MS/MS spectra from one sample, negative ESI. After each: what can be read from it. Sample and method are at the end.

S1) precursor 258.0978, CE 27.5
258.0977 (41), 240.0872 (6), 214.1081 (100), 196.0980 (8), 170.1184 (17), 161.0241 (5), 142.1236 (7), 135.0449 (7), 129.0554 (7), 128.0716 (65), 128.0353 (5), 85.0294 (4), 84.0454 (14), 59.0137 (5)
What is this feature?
Losses from the precursor: CO2 to 214.1081. Tentative composition C11H16NO6-. Confidence 0.52.
Ranked candidates for C11H17NO6 [M-H]-: 0.05 2-(oxane-2-carbonylamino)pentanedioic acid, O=C(O)CCC(NC(=O)C1CCCCO1)C(=O)O | 0.04 O=C(O)CCC(C(=O)O)N1CCCCC1C(=O)O (in silico) | 0.04 2-[(2-methyloxolane-2-carbonyl)amino]pentanedioic acid, CC1(C(=O)NC(CCC(=O)O)C(=O)O)CCCO1 | 0.87 not listed

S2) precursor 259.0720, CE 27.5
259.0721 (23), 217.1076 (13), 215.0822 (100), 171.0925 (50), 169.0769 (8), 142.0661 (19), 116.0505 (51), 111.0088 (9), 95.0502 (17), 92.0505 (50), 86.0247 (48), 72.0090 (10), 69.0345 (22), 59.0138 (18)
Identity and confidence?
Losses from the precursor: CO2 to 215.0822. Tentatively O=C(O)C1Cc2c([nH]c3ccccc23)C(C(=O)O)N1 (C13H12N2O4, [M-H]-). Confidence 0.61.
Ranked candidates for C13H12N2O4 [M-H]-: 0.61 O=C(O)C1Cc2c([nH]c3ccccc23)C(C(=O)O)N1 | 0.39 not listed

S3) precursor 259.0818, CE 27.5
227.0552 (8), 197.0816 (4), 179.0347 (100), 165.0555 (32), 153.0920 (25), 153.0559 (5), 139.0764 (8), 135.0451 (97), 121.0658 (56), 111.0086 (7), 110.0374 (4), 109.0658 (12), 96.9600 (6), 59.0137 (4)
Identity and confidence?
Tentative composition C11H15O7-. Confidence 0.86.

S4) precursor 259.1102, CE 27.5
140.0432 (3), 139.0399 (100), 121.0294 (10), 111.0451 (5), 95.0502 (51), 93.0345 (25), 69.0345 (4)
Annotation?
Tentative formulas, best first: C12H20O4P- (92% of fragment height). Top candidate: [M-H]- of C12H21O4P. If C12H20O4P-: fragment formulas: 95.0502 C6H7O-, 93.0345 C6H5O-.

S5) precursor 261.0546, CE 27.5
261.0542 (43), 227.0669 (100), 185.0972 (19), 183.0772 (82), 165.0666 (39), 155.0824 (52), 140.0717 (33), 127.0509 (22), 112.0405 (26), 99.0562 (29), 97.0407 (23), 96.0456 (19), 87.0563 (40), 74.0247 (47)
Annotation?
Losses from the precursor: H2S to 227.0669. Likely formula C9H14N2O5S ([M-H]-, ion C9H13N2O5S-). Likely class: Carboxylic acids and derivatives. Confidence 0.98.
Ranked candidates for C9H14N2O5S [M-H]-: 0.18 O=CCCC(=O)NC(CS)C(=O)NCC(=O)O (in silico) | 0.82 not listed

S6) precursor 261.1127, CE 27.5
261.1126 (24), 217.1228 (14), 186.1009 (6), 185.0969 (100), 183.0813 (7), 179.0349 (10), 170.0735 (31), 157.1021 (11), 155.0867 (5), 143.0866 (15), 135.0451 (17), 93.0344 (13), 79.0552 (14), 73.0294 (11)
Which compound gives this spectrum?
Losses from the precursor: CO2 to 217.1228. Tentative composition C15H17O4-. Confidence 0.84.

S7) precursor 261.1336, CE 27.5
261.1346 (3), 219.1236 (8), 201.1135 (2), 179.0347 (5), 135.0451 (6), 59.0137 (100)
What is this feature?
Likely formula C12H22O6 ([M-H]-, ion C12H21O6-). Confidence 0.72.

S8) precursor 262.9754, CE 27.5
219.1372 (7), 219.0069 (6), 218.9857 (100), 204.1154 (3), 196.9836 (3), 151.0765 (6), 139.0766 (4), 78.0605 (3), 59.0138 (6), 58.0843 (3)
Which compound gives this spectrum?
Losses from the precursor: CO2 to 218.9857. Tentative composition C12H4ClO5-. Confidence 0.85.

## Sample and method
Organism listed for the study: Osmanthus fragrans
MS platform: Q Exactive
Data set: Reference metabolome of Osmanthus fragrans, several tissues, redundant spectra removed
